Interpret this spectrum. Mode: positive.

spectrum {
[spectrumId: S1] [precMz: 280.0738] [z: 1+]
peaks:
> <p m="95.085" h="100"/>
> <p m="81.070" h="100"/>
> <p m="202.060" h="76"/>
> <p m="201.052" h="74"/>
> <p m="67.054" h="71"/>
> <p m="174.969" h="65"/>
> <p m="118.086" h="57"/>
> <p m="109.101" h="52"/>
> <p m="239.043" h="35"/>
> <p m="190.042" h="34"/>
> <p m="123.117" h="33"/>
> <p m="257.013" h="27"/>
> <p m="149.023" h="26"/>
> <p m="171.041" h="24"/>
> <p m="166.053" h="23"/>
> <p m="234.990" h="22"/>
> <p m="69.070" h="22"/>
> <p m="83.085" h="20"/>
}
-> Small ions: 109.101 C8H13+, 95.085 C7H11+, 83.085 C6H11+, 81.070 C6H9+, 69.070 C5H9+, 67.054 C5H7+. No confident formula. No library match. RT = 0.3 min

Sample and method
Source: Alternaria
Mass spectrometer: Q Exactive
Study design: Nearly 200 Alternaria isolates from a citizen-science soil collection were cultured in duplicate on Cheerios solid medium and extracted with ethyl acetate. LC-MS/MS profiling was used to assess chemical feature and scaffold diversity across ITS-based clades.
Extract: ethyl acetate
Method: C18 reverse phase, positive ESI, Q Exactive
Time: 3 weeks
Material: fungal culture extract
Study: Chemical and Genetic Fungal Diversity
